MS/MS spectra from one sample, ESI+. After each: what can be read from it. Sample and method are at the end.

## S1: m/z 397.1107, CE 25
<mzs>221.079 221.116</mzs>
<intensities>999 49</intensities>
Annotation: C16H22NaO10+; most likely C16H22O10 as [M+Na]+. No structure assigned. (p = 0.74).
Annotated peaks: 221.079 C10H14NaO4+; 221.116 C11H18NaO3+

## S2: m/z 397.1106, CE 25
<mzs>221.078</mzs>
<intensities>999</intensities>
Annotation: C16H22NaO10+; most likely C16H22O10 as [M+Na]+. No structure assigned. This scan alone may not settle the call. (p = 0.92).
Annotated peaks: 221.078 C10H14NaO4+

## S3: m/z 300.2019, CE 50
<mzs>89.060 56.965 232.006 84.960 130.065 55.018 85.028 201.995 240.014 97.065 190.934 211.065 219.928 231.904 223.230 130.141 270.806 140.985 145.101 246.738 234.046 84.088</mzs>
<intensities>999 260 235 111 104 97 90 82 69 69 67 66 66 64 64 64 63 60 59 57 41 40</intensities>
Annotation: [M+NH4]+ of C12H26O7; probably Hexaethylene glycol, OCCOCCOCCOCCOCCOCCO or a near isomer. This scan alone may not settle the call. (p = 0.89).
Annotated peaks: 55.018 C3H3O+; 85.028 C4H5O2+; 89.060 C4H9O2+; 97.065 C6H9O+; 145.101 C11H13+
Possible structures for C12H26O7 [M+NH4]+ (probability): Hexaethylene glycol, OCCOCCOCCOCCOCCOCCO, p=36%; other, p=64%

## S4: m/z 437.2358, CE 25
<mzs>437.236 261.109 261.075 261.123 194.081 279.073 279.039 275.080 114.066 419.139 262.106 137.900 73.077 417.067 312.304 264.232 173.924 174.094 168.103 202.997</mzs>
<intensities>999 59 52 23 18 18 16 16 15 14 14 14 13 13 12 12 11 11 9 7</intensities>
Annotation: The ion is C18H38NaO10+. Another ion of the same compound would help confirm this.

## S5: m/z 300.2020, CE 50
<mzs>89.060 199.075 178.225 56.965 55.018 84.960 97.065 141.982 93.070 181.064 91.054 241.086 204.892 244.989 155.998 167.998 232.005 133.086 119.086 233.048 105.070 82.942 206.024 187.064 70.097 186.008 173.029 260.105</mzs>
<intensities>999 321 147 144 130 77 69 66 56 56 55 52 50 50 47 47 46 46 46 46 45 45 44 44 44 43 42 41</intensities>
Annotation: [M+NH4]+ of C12H26O7; a weak lead is Hexaethylene glycol, OCCOCCOCCOCCOCCOCCO or something close to it. (p = 0.52).
Annotated peaks: 55.018 C3H3O+; 89.060 C4H9O2+; 91.054 C7H7+; 93.070 C7H9+; 97.065 C6H9O+; 105.070 C8H9+; 119.086 C9H11+; 133.086 C6H13O3+
Possible structures for C12H26O7 [M+NH4]+ (probability): Hexaethylene glycol, OCCOCCOCCOCCOCCOCCO, p=32%; other, p=68%

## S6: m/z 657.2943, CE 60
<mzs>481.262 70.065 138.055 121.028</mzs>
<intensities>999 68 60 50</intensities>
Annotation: C26H50NaO17+; most likely C26H50O17 as [M+Na]+. No structure assigned. Another ion of the same compound would help confirm this. (p = 0.76).
Annotated peaks: 121.028 C7H5O2+; 481.262 C20H42NaO11+

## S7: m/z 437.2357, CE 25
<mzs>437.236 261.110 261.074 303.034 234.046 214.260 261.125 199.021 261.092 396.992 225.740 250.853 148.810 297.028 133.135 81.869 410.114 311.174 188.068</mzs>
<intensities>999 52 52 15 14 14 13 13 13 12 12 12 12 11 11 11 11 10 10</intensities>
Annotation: The ion is C18H38NaO10+. Another ion of the same compound would help confirm this.

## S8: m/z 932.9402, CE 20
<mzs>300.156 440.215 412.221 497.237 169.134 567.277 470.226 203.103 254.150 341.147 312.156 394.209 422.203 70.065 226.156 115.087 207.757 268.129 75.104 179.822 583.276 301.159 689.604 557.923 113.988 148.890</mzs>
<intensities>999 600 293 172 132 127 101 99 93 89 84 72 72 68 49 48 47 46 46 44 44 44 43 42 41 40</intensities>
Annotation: Low-mass fragments fit 169.134 C9H17N2O+, 70.065 C4H8N+.

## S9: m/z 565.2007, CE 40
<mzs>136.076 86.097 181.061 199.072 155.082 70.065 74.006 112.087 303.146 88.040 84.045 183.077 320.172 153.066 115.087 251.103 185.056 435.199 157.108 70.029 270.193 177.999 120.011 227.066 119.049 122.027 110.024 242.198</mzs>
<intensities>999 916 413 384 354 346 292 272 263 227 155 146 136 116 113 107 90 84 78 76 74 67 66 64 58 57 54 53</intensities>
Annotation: Low-mass fragments fit 157.108 C6H13N4O+, 155.082 C7H11N2O2+, 153.066 C7H9N2O2+, 136.076 C8H10NO+, 115.087 C5H11N2O+, 112.087 C5H10N3+, 110.024 C5H4NO2+, 88.040 C3H6NO2+, 86.097 C5H12N+, 84.045 C4H6NO+, 70.065 C4H8N+, 70.029 C3H4NO+. Often a marker: 136.076 (tyrosine immonium), 86.097 (leucine or isoleucine immonium), 84.045 (glutamate or glutamine fragment); isomers are possible.

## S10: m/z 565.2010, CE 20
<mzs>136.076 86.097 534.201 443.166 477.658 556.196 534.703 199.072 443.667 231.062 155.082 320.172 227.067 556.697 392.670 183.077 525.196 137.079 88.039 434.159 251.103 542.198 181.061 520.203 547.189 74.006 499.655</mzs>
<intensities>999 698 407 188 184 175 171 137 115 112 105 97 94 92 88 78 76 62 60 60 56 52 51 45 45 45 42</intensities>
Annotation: Low-mass fragments fit 155.082 C7H11N2O2+, 136.076 C8H10NO+, 88.039 C3H6NO2+, 86.097 C5H12N+. Often a marker: 136.076 (tyrosine immonium), 86.097 (leucine or isoleucine immonium); isomers are possible.

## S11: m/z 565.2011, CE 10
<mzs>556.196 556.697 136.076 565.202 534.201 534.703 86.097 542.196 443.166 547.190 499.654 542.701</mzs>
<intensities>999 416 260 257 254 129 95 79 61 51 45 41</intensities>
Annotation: Low-mass fragments fit 136.076 C8H10NO+, 86.097 C5H12N+. Often a marker: 136.076 (tyrosine immonium); isomers are possible.

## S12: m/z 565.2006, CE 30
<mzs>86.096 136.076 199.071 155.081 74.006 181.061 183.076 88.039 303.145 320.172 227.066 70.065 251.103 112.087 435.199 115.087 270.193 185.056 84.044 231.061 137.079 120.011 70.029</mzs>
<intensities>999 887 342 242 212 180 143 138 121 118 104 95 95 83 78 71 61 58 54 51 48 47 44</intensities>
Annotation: Low-mass fragments fit 155.081 C7H11N2O2+, 136.076 C8H10NO+, 115.087 C5H11N2O+, 112.087 C5H10N3+, 88.039 C3H6NO2+, 86.096 C5H12N+, 84.044 C4H6NO+, 70.065 C4H8N+. Often a marker: 136.076 (tyrosine immonium), 86.096 (leucine or isoleucine immonium); isomers are possible.

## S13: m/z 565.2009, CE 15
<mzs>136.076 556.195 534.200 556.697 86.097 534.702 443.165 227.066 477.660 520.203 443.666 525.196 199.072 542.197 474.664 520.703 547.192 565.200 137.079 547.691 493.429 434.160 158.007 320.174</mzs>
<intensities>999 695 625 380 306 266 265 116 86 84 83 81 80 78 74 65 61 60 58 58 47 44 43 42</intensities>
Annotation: Low-mass fragments fit 136.076 C8H10NO+, 86.097 C5H12N+. Often a marker: 136.076 (tyrosine immonium), 86.097 (leucine or isoleucine immonium); isomers are possible.

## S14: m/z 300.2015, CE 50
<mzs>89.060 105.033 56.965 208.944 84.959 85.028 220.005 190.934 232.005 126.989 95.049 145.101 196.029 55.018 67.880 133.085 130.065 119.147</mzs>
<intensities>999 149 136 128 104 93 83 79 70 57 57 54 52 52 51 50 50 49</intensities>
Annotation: [M+NH4]+ of C12H26O7; probably Hexaethylene glycol, OCCOCCOCCOCCOCCOCCO or a near isomer. This scan alone may not settle the call. (p = 0.88).
Annotated peaks: 55.018 C3H3O+; 85.028 C4H5O2+; 89.060 C4H9O2+; 95.049 C6H7O+; 105.033 C7H5O+; 133.085 C6H13O3+; 145.101 C11H13+
Possible structures for C12H26O7 [M+NH4]+ (probability): Hexaethylene glycol, OCCOCCOCCOCCOCCOCCO, p=36%; other, p=64%

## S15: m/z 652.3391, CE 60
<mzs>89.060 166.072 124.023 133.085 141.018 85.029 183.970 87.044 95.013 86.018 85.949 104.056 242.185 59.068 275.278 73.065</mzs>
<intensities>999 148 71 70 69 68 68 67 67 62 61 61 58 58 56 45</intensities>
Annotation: C26H54NO17+; most likely C26H50O17 as [M+NH4]+. No structure assigned. (p = 0.79).
Annotated peaks: 73.065 C4H9O+; 85.029 C4H5O2+; 87.044 C4H7O2+; 89.060 C4H9O2+; 95.013 C5H3O2+; 133.085 C6H13O3+; 141.018 C6H5O4+; 166.072 C5H12NO5+
Possible structures for C26H50O17 [M+NH4]+ (probability): O=C(O)C1OC(OCCOCCOCCOCCOCCOCCOCCOCCOCCOCCO)C(O)C(O)C1O (in silico), p=17%; other, p=83%

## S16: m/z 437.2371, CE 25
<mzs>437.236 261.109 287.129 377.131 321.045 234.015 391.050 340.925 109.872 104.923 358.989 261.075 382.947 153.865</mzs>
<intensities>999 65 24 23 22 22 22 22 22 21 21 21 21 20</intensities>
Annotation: The ion is C18H38NaO10+. Another ion of the same compound would help confirm this.

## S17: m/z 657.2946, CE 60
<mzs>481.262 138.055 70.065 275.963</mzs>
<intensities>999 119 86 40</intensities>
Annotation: C26H50NaO17+; most likely C26H50O17 as [M+Na]+. No structure assigned. Another ion of the same compound would help confirm this. (p = 0.76).
Annotated peaks: 481.262 C20H42NaO11+

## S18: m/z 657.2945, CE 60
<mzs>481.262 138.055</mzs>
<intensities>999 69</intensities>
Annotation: C26H50NaO17+; most likely C26H50O17 as [M+Na]+. No structure assigned. Another ion of the same compound would help confirm this. (p = 0.76).
Annotated peaks: 481.262 C20H42NaO11+

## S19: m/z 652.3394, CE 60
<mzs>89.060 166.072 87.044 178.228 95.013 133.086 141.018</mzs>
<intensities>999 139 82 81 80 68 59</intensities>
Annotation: C26H54NO17+; most likely C26H50O17 as [M+NH4]+. No structure assigned. (p = 0.80).
Annotated peaks: 87.044 C4H7O2+; 89.060 C4H9O2+; 95.013 C5H3O2+; 133.086 C6H13O3+; 141.018 C6H5O4+; 166.072 C5H12NO5+
Possible structures for C26H50O17 [M+NH4]+ (probability): O=C(O)C1OC(OCCOCCOCCOCCOCCOCCOCCOCCOCCOCCO)C(O)C(O)C1O (in silico), p=17%; other, p=83%

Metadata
Source given for the study: Homo sapiens
Project: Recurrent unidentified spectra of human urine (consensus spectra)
